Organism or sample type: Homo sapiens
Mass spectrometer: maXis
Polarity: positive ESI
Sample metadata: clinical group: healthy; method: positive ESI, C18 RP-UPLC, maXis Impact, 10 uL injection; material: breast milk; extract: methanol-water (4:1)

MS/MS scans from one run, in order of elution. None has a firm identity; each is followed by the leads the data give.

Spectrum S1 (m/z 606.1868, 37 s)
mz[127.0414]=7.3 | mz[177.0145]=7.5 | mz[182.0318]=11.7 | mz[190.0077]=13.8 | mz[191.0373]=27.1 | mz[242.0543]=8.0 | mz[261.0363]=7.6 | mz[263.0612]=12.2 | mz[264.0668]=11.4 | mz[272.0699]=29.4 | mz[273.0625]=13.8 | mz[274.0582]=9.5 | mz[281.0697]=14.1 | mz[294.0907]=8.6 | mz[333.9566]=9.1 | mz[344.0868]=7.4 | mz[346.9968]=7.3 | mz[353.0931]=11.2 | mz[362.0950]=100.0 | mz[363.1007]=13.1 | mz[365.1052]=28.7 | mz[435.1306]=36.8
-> Candidate ion formulas, none certain: C34H28N3O8+, score 0.08.

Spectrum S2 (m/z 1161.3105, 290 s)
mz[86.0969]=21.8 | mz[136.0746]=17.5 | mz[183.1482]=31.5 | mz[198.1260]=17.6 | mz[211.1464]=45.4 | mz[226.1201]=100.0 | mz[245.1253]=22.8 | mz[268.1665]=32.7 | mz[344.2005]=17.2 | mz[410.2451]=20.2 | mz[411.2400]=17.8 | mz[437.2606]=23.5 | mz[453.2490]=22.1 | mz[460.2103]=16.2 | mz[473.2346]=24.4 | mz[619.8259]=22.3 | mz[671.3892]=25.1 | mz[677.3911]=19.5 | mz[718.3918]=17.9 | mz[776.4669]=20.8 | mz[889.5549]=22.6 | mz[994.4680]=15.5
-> Fragments with one fitting formula: 86.0969 C5H12N+. Possible markers: 86.0969 (leucine or isoleucine immonium).

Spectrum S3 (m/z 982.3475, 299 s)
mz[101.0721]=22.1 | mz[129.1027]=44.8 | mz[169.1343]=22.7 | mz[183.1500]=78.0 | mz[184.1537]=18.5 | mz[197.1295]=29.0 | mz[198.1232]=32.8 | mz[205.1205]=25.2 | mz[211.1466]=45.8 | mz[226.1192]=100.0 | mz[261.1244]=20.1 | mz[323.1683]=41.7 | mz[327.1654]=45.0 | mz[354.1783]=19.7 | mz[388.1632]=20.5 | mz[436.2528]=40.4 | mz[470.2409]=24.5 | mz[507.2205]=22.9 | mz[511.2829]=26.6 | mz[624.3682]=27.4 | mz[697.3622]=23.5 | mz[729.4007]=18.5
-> Fragments with one fitting formula: 169.1343 C9H17N2O+, 129.1027 C6H13N2O+.

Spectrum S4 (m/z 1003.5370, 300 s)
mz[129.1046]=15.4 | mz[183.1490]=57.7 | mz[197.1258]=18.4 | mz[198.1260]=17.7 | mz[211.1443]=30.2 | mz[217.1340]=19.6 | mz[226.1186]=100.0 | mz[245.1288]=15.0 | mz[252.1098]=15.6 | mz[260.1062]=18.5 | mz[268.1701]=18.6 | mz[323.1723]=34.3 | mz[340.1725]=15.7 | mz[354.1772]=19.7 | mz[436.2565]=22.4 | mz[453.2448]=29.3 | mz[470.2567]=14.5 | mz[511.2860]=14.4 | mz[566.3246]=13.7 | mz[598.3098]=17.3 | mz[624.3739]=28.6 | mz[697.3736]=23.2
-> Unknown.

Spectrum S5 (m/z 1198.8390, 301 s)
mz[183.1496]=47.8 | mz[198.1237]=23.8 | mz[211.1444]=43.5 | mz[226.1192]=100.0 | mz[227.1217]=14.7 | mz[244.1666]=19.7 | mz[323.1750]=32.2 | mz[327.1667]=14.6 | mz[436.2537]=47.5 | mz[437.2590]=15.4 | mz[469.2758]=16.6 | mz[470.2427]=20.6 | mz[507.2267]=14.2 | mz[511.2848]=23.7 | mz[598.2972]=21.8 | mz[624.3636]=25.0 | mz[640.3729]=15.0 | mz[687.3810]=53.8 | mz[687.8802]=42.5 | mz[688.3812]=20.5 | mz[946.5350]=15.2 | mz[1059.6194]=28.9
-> No confident match or formula.

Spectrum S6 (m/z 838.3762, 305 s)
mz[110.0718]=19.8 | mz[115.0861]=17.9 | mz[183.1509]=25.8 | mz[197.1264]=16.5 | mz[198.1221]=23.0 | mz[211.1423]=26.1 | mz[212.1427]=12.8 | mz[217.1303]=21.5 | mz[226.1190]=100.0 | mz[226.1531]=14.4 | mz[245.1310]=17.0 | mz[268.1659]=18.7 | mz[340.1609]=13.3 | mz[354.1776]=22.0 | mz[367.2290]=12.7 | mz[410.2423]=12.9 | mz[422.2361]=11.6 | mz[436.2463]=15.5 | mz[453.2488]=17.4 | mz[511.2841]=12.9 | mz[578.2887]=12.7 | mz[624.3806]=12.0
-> Fragments with one fitting formula: 115.0861 C5H11N2O+.

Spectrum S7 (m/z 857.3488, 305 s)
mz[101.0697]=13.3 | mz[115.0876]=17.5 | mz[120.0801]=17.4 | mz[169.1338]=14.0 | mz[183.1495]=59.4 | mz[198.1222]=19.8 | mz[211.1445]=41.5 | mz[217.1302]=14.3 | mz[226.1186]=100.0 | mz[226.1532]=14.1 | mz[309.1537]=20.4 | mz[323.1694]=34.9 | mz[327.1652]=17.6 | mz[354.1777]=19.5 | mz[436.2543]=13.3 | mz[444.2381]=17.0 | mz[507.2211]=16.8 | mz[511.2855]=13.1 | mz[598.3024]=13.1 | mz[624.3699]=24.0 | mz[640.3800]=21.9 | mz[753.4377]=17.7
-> Fragments with one fitting formula: 169.1338 C9H17N2O+, 120.0801 C8H10N+. Possible markers: 120.0801 (phenylalanine immonium).

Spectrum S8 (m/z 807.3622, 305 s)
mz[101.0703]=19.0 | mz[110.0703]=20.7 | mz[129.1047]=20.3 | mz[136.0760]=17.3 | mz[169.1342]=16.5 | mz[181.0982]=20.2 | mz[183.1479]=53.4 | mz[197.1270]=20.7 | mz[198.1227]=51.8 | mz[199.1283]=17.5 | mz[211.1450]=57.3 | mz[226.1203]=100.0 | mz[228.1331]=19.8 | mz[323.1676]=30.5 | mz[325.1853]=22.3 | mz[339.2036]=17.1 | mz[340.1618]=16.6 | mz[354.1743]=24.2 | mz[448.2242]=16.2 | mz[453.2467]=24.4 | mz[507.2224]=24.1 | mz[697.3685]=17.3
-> Fragments with one fitting formula: 169.1342 C9H17N2O+, 136.0760 C8H10NO+, 101.0703 C4H9N2O+. Possible markers: 136.0760 (tyrosine immonium).

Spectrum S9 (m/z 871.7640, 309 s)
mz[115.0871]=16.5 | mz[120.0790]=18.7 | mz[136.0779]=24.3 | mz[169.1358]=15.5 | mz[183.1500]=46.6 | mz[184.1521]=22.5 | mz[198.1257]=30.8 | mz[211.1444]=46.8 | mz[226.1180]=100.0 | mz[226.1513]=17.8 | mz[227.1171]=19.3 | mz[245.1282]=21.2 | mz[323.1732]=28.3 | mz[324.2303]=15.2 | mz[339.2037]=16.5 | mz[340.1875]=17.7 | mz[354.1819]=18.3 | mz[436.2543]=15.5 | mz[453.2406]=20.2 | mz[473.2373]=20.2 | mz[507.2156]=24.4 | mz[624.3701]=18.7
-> Fragments with one fitting formula: 115.0871 C5H11N2O+.

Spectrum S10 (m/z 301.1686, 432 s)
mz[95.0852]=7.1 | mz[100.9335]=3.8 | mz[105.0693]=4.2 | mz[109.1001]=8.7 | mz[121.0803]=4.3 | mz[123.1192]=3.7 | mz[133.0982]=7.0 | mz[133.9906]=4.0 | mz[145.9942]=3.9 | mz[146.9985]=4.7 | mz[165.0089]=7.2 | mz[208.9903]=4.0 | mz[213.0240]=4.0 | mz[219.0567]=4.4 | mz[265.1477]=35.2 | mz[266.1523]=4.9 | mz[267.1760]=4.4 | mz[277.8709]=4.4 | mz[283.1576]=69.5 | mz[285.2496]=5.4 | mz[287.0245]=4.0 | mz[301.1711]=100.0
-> Neutral losses: H2O to 283.1576, 2 H2O to 265.1477. Fragments with one fitting formula: 105.0693 C8H9+, 95.0852 C7H11+.
